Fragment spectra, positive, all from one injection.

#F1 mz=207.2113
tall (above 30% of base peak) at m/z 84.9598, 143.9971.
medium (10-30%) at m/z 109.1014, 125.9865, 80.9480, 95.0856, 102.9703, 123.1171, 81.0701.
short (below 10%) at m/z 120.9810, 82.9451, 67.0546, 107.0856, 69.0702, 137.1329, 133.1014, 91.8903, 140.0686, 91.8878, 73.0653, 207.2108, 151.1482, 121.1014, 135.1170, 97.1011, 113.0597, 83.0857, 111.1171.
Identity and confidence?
Best ion formula, uncertain: C15H27+. The call may need more than this one scan. Much of the strong signal is not assigned to this ion. RT 343 s.

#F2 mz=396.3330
tall (above 30% of base peak) at m/z 89.0598 [C4H9O2+], 133.0863 [C6H13O3+], 57.0704 [C4H9+].
medium (10-30%) at m/z 109.1014 [C8H13+], 239.1491 [C10H23O6+ (C10H23N lost)], 71.0858 [C5H11+], 95.0856 [C7H11+], 83.0857 [C6H11+], 85.1012 [C6H13+], 123.1171 [C9H15+], 379.3059 [C20H43O6+ (NH3 lost)], 69.0702 [C5H9+], 123.0806, 125.0965 [C8H13O+], 121.1013, 91.8883, 149.1327 [C11H17+], 137.0963, 151.1483 [C11H19+], 109.0650 [C7H9O+].
short (below 10%) at m/z 107.0856 [C8H11+], 133.1015 [C10H13+], 137.1329 [C10H17+], 363.2908, 55.0548 [C4H7+], 97.0648 [C6H9O+], 101.0599 [C5H9O2+], 167.0678.
What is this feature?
Best ion formula, uncertain: C20H46NO6+. RT 324 s.
Chance of each structure for C20H42O6 [M+NH4]+: 2-[2-[2-[2-(2-decoxyethoxy)ethoxy]ethoxy]ethoxy]ethanol, CCCCCCCCCCOCCOCCOCCOCCOCCO, p=0.10 | other, p=0.90

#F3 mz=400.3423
tall (above 30% of base peak) at m/z 137.0602 [C8H9O2+], 109.1014 [C8H13+].
medium (10-30%) at m/z 123.1173 [C9H15+], 95.0856 [C7H11+], 83.0858 [C6H11+], 177.0913 [C11H13O2+], 123.0807, 57.0704 [C4H9+], 81.0701 [C6H9+], 121.1014, 71.0859 [C5H11+], 191.1071 [C12H15O2+], 80.9481, 137.0968, 137.1329 [C10H17+], 69.0703 [C5H9+], 163.0754 [C10H11O2+].
short (below 10%) at m/z 101.0599 [C5H9O2+], 128.9540, 97.0650 [C6H9O+], 129.0551 [C6H9O3+], 97.1014 [C7H13+], 111.0808 [C7H11O+], 135.1171 [C10H15+], 99.0441 [C5H7O2+], 111.0443 [C6H7O2+], 107.0858 [C8H11+], 74.0967.
Identity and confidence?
Best ion formula, uncertain: C23H46NO4+. This scan alone may not settle the call. RT 342 s.

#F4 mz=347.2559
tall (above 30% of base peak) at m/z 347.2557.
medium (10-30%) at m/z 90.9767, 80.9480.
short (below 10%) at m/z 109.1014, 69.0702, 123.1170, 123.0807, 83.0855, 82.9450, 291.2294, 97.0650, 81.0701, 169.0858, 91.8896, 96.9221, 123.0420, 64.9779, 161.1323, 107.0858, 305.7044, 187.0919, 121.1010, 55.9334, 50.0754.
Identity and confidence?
Ion formula C20H36NaO3+; adduct and structure open. This ion alone may not settle the call. RT 345 s.

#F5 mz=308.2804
tall (above 30% of base peak) at m/z 89.0598, 151.0966 [C6H15O4+ (C10H23N lost)], 109.1012 [C8H13+ (C8H25NO4 lost)].
medium (10-30%) at m/z 123.1173 [C9H15+ (C7H23NO4 lost)], 133.0865, 85.1014 [C6H13+], 71.0860 [C5H11+], 90.9769, 95.0858 [C7H11+], 69.0703 [C5H9+], 83.0858 [C6H11+], 57.0705 [C4H9+], 121.1016, 149.1328 [C11H17+ (C5H21NO4 lost)], 107.0859 [C8H11+], 97.0650 [C6H9O+], 123.0805, 99.0807 [C6H11O+], 135.1173 [C10H15+ (C6H23NO4 lost)].
short (below 10%) at m/z 111.1171 [C8H15+ (C8H23NO4 lost)], 85.0650 [C5H9O+], 137.0965, 291.2538 [C16H35O4+ (NH3 lost)], 119.0858 [C9H11+ (C7H27NO4 lost)], 113.0598 [C6H9O2+ (C10H29NO2 lost)], 163.1119, 286.8319, 237.9496.
What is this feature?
Tentatively 2-[2-(2-decoxyethoxy)ethoxy]ethanol, CCCCCCCCCCOCCOCCOCCO or a related isomer (C16H34O4, [M+NH4]+). Class: Organooxygen compounds. RT 325 s.
Chance of each structure for C16H34O4 [M+NH4]+: 2-[2-(2-decoxyethoxy)ethoxy]ethanol, CCCCCCCCCCOCCOCCOCCO, p=0.37 | 2-[2-[2-(7-methylnonoxy)ethoxy]ethoxy]ethanol, CCC(C)CCCCCCOCCOCCOCCO, p=0.04 | other, p=0.59

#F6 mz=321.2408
tall (above 30% of base peak) at m/z 321.2402 [C18H34NaO3+ (precursor)].
medium (10-30%) at m/z 109.1014 [C8H13+], 95.0856 [C7H11+], 123.1171 [C9H15+ (C9H19NaO3 lost)], 123.0807, 121.1014.
short (below 10%) at m/z 69.0703 [C5H9+], 149.1327 [C11H17+ (C7H17NaO3 lost)], 83.0858 [C6H11+], 135.1172 [C10H15+ (C8H19NaO3 lost)], 107.0857 [C8H11+], 91.8901, 55.0548 [C4H7+], 99.0805 [C6H11O+], 109.0651 [C7H9O+], 81.0701 [C6H9+], 111.0808 [C7H11O+], 125.0965 [C8H13O+ (C10H21NaO2 lost)], 167.1432 [C11H19O+ (C7H15NaO2 lost)], 80.9480, 97.0651 [C6H9O+], 151.1484 [C11H19+ (C7H15NaO3 lost)], 175.1486 [C13H19+ (C5H15NaO3 lost)], 147.1171 [C11H15+ (C7H19NaO3 lost)], 137.1328 [C10H17+ (C8H17NaO3 lost)], 161.1333 [C12H17+ (C6H17NaO3 lost)], 291.9679, 278.9839.
What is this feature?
Best ion formula, uncertain: C18H34NaO3+. May be an in-source fragment. RT 332 s.

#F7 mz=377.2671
tall (above 30% of base peak) at m/z 377.2665 [C21H38NaO4+ (precursor)], 289.2502 [C18H34NaO+ (C3H4O3 lost)].
medium (10-30%) at m/z 359.2561 [C21H36NaO3+ (H2O lost)].
short (below 10%) at m/z 123.0807, 109.1013 [C8H13+], 315.2651, 83.0857 [C6H11+], 123.1171 [C9H15+], 97.0649 [C6H9O+], 90.9767, 360.2591, 59.0496 [C3H7O+], 319.2248 [C18H32NaO3+ (C3H6O lost)], 99.0440 [C5H7O2+], 321.2402 [C18H34NaO3+ (C3H4O lost)], 121.1015, 123.0418 [C5H8NaO2+], 290.2534, 69.0702 [C5H9+], 149.1330 [C11H17+], 337.9807, 277.9663, 91.8883, 107.0856 [C8H11+], 106.9504, 80.9479, 81.0701 [C6H9+], 81.0741.
What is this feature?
C21H38NaO4+; most likely C21H38O4 as [M+Na]+. No structure assigned. RT 328 s.

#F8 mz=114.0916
tall (above 30% of base peak) at m/z 114.0916 [C6H12NO+ (precursor)], 72.0811 [C4H10N+ (C2H2O lost)], 71.0294, 96.0808 [C6H10N+ (H2O lost)].
medium (10-30%) at m/z 70.0655 [C4H8N+ (C2H4O lost)], 58.0656 [C3H8N+ (C3H4O lost)], 97.0649 [C6H9O+ (NH3 lost)], 80.0346, 74.0967, 55.0547 [C4H7+ (C2H5NO lost)], 98.0966.
short (below 10%) at m/z 69.0702 [C5H9+ (CH3NO lost)], 72.0282, 79.0545 [C6H7+ (H2O + NH3 lost)], 86.0602 [C4H8NO+ (C2H4 lost)], 73.0763, 86.0840, 57.0340 [C3H5O+ (C3H7N lost)], 56.0500, 72.9374, 81.0333, 75.0444, 74.0603, 68.0498, 100.0245, 97.0843, 62.0242, 69.0451.
Annotation?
C6H12NO+; most likely C6H11NO as [M+H]+. No structure assigned. RT 338 s.
Chance of each structure for C6H11NO [M+H]+: 3-iminohexan-2-one, CCCC(=N)C(C)=O, p=0.08 | 2-Acetylpyrrolidine, CC(=O)C1CCCN1, p=0.05 | 5-iminohexan-2-one, CC(=N)CCC(C)=O, p=0.03 | other, p=0.84

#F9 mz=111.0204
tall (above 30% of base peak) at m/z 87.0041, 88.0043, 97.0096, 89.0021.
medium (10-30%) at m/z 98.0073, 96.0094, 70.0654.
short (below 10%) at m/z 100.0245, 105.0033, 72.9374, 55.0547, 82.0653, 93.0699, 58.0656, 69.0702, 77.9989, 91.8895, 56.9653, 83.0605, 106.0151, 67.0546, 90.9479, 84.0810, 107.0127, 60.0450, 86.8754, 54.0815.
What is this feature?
No annotation. RT 333 s.

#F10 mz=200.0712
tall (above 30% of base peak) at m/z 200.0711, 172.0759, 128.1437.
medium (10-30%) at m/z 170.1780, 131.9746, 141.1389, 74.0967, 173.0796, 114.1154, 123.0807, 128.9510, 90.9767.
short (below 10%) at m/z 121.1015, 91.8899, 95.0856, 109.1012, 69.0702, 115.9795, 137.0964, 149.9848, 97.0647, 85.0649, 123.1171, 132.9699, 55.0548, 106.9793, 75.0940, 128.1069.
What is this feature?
Precursor loses CO to 172.0759. RT 344 s.

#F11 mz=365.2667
tall (above 30% of base peak) at m/z 291.2293 [C17H32NaO2+ (C3H6O2 lost)], 305.2449 [C18H34NaO2+ (C2H4O2 lost)], 365.2672 [C20H38NaO4+ (precursor)], 123.0419 [C5H8NaO2+].
medium (10-30%) at m/z 263.1984 [C15H28NaO2+ (C5H10O2 lost)], 347.2556 [C20H36NaO3+ (H2O lost)], 109.1013 [C8H13+], 123.1171 [C9H15+], 90.9767, 95.0855 [C7H11+], 306.2487, 292.2330, 89.0598, 249.1829 [C14H26NaO2+ (C6H12O2 lost)], 83.0856 [C6H11+], 57.0704 [C4H9+], 125.0209 [C4H6NaO3+], 121.1012, 80.9479, 85.1013 [C6H13+], 125.0964 [C8H13O+].
short (below 10%) at m/z 71.0859 [C5H11+], 139.0370 [C5H8NaO3+], 151.0966 [C6H15O4+], 91.8887, 69.0700 [C5H9+], 137.1328 [C10H17+], 151.1484 [C11H19+].
Identity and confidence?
C20H38NaO4+; most likely C20H38O4 as [M+Na]+. No structure assigned. RT 341 s.

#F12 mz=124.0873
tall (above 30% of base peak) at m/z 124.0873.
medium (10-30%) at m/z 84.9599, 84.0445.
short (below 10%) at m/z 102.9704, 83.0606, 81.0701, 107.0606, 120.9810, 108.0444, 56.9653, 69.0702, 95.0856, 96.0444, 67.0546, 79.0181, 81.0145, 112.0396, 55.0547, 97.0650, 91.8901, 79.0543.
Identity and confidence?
Best ion formula, uncertain: C6H10N3+. The call may need more than this one scan. RT 332 s.

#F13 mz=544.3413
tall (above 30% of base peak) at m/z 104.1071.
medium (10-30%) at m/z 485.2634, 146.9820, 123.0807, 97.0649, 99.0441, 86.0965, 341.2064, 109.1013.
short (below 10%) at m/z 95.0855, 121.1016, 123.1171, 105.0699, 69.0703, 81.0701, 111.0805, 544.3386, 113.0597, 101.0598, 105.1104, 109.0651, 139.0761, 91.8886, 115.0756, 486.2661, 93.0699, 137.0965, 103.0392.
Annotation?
Low-mass fragments fit 139.0761 C8H11O2+, 123.1171 C9H15+, 113.0597 C6H9O2+, 111.0805 C7H11O+, 109.1013 C8H13+, 109.0651 C7H9O+, 105.0699 C8H9+, 104.1071 C5H14NO+, 101.0598 C5H9O2+, 99.0441 C5H7O2+, 97.0649 C6H9O+, 95.0855 C7H11+, 86.0965 C5H12N+, 81.0701 C6H9+, 69.0703 C5H9+. Possible markers: 104.1071 (choline). RT 324 s.

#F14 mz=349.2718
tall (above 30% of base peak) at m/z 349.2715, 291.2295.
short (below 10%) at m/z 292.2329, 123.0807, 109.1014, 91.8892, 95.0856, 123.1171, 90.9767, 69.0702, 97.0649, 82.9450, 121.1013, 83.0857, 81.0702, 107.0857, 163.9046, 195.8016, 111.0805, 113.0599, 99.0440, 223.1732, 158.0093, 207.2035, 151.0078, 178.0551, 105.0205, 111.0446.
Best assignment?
Low-mass fragments fit 123.1171 C9H15+, 109.1014 C8H13+, 97.0649 C6H9O+, 95.0856 C7H11+, 69.0702 C5H9+. RT 331 s.

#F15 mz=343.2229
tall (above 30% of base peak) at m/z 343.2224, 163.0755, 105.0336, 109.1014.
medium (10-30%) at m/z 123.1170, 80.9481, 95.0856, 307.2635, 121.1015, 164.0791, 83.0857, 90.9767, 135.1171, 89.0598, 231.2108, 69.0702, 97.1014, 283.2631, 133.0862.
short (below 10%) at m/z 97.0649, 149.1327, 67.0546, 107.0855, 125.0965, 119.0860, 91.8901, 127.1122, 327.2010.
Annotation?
Low-mass fragments fit 149.1327 C11H17+, 135.1171 C10H15+, 133.0862 C6H13O3+, 127.1122 C8H15O+, 125.0965 C8H13O+, 123.1170 C9H15+, 119.0860 C9H11+, 109.1014 C8H13+, 107.0855 C8H11+, 97.1014 C7H13+, 97.0649 C6H9O+, 95.0856 C7H11+, 89.0598 C4H9O2+, 83.0857 C6H11+, 69.0702 C5H9+, 67.0546 C5H7+. Possible markers: 89.0598 (polyethylene glycol unit). Ranked ion formulas (unconfirmed): C17H31N2O5+ 0.29. RT 334 s.

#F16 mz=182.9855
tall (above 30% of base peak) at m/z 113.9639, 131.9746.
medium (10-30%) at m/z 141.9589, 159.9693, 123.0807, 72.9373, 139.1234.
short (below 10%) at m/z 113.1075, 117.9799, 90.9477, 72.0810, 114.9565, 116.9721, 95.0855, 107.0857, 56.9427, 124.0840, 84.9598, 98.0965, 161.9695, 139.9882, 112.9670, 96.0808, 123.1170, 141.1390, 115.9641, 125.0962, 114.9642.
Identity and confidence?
Likely inorganic or metal-containing ion. RT 324 s.

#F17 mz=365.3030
tall (above 30% of base peak) at m/z 365.3026 [C21H42NaO3+ (precursor)].
medium (10-30%) at m/z 109.1014 [C8H13+], 90.9767, 347.2580, 95.0856 [C7H11+], 123.1171 [C9H15+], 137.0965.
short (below 10%) at m/z 263.1982 [C15H28NaO2+ (C6H14O lost)], 80.9480, 81.0701 [C6H9+], 69.0701 [C5H9+], 249.1827 [C14H26NaO2+ (C7H16O lost)], 123.0806, 149.1327 [C11H17+], 89.0597, 121.1014, 83.0857 [C6H11+], 125.0962 [C8H13O+], 107.0857 [C8H11+], 123.0423 [C5H8NaO2+], 305.2466 [C18H34NaO2+ (C3H8O lost)], 135.1172 [C10H15+], 161.1326 [C12H17+], 137.1331 [C10H17+], 163.8285, 353.8631, 151.1486 [C11H19+], 109.0647 [C7H9O+].
Annotation?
Best ion formula, uncertain: C21H42NaO3+. RT 336 s.

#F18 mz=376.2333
tall (above 30% of base peak) at m/z 97.0649 [C6H9O+], 109.1014 [C8H13+], 95.0856 [C7H11+], 113.0599 [C6H9O2+], 123.0806, 90.9767, 99.0441 [C5H7O2+], 69.0702 [C5H9+], 85.0649 [C5H9O+], 101.0598 [C5H9O2+], 83.0857 [C6H11+], 55.0547 [C4H7+], 115.0754 [C6H11O2+], 67.0546 [C5H7+], 91.8888, 137.0964, 359.2591.
medium (10-30%) at m/z 121.1016, 127.1120 [C8H15O+], 314.6747, 111.0809 [C7H11O+], 107.0857 [C8H11+], 93.0699 [C7H9+], 325.6847, 135.1174 [C10H15+], 97.1012 [C7H13+], 123.1171 [C9H15+], 151.1481 [C11H19+].
What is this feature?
Best ion formula, uncertain: C18H34NO7+. RT 325 s.

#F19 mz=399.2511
tall (above 30% of base peak) at m/z 199.0735 [C6H16O5P+], 57.0704 [C4H9+], 299.1618 [C12H28O6P+ (C6H12O lost)], 55.0547 [C4H7+], 83.0857 [C6H11+].
medium (10-30%) at m/z 101.0962 [C6H13O+], 109.1015 [C8H13+], 143.0109 [C2H8O5P+], 95.0856 [C7H11+], 123.1169 [C9H15+].
short (below 10%) at m/z 300.1656, 98.9843 [H4O4P+], 69.0702 [C5H9+], 123.0807, 125.0002 [C2H6O4P+], 59.0496 [C3H7O+], 71.0858 [C5H11+], 137.1330 [C10H17+], 128.9538, 343.2223, 80.9480, 121.1015, 81.0701 [C6H9+], 135.1170 [C10H15+], 111.0442 [C6H7O2+], 127.1119 [C8H15O+], 200.0761, 129.0548 [C6H9O3+].
Identity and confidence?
[M+H]+ of C18H39O7P; best candidate, uncertain: Tri(butoxyethyl)phosphate, CCCCOCCOP(=O)(OCCOCCCC)OCCOCCCC. RT 335 s.
Chance of each structure for C18H39O7P [M+H]+: Tri(butoxyethyl)phosphate, CCCCOCCOP(=O)(OCCOCCCC)OCCOCCCC, p=0.67 | tris[2-(2-methylpropoxy)ethyl] phosphate, CC(C)COCCOP(=O)(OCCOCC(C)C)OCCOCC(C)C, p=0.03 | tris(2-butan-2-yloxyethyl) phosphate, CCC(C)OCCOP(=O)(OCCOC(C)CC)OCCOC(C)CC, p=0.03 | other, p=0.27

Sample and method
Organism or sample type: Mus musculus
Instrument: Q Exactive
Material: feces
Treatment: mono-colonized with Parabacteroides goldsteinii
Data set: Mono-Colonized GF Reporter Mice
